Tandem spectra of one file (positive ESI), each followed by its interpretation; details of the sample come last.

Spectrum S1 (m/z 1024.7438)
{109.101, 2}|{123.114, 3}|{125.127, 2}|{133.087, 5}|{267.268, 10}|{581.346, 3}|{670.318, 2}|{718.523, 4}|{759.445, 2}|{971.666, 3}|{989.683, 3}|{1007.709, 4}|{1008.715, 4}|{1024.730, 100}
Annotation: Mass differences fit NH3 to 1007.709. Fragments with one fitting formula: 109.101 C8H13+. Observed at 22.2 min.

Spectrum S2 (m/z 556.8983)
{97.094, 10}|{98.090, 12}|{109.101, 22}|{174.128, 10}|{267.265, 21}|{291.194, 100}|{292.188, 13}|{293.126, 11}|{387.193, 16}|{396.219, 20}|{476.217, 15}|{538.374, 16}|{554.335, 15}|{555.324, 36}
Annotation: Fragments with one fitting formula: 109.101 C8H13+. Observed at 22.1 min.

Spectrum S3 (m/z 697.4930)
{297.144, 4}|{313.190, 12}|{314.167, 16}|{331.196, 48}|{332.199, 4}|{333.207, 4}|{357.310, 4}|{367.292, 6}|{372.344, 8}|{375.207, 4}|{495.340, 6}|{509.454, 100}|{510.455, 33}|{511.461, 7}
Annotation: Tentative formulas, best first: C40H65N4O6+ (97% of fragment height). Observed at 22.6 min.

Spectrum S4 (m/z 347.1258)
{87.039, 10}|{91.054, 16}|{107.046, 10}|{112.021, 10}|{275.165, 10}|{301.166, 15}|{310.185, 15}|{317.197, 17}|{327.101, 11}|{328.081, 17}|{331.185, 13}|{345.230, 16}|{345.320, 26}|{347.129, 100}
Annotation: Fragments with one fitting formula: 91.054 C7H7+. Observed at 22.7 min.

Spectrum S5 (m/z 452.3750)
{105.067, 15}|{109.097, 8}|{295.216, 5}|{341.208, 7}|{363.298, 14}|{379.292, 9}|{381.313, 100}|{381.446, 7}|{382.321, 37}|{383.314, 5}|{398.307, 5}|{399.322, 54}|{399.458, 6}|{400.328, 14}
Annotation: Tentative composition C27H50NO4+. Estimated probability 0.66. Observed at 22.6 min.
Possible structures for C27H46O4 [M+NH4]+ (probability): 7alpha,12alpha,24-trihydroxy-5beta-cholestan-3-one, CC(C)C(O)CCC(C)C1CCC2C3C(O)CC4CC(=O)CCC4(C)C3CC(O)C12C 0.04; 5alpha-Cholest-25-ene-3alpha,7alpha,12alpha,26-tetrol, CC(=CO)CCCC(C)C1CCC2C3C(O)CC4CC(O)CCC4(C)C3CC(O)C12C 0.04; 3alpha,12alpha,25-Trihydroxy-5beta-cholestan-7-one, CC(CCCC(C)(C)O)C1CCC2C3C(=O)CC4CC(O)CCC4(C)C3CC(O)C12C 0.03; other 0.89

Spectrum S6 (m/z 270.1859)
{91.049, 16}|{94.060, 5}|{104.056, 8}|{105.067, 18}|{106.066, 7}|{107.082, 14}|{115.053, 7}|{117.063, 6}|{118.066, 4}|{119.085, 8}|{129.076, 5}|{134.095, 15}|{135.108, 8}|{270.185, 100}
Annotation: Tentative composition C18H24NO+. Observed at 22.6 min.

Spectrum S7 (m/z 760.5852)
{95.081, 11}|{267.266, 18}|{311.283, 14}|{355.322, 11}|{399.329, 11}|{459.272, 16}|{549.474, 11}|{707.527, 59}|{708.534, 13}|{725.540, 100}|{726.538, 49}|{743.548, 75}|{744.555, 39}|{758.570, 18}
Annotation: Mass differences fit NH3 to 743.548, H2O + NH3 to 725.540. Observed at 22.6 min.

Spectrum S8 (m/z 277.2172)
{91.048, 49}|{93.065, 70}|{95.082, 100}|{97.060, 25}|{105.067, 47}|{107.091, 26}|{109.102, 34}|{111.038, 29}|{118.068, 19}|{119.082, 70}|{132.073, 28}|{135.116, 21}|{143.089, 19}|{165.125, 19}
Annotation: Peaks explained: 165.125 C11H17O+, 135.116 C10H15+. Tentative composition C18H29O2+. Some main peaks are unassigned, so the spectrum may be mixed. Observed at 22.5 min.

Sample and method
Acquired on: micrOTOF-Q II
Preparation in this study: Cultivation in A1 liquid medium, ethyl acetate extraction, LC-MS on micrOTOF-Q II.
Sample metadata: material: bacterial culture extract; run type: medium control; medium: A1 liquid medium; extract: ethyl acetate; method: micrOTOF-Q II
Project: Marine Bacteria from Sao / Brazil
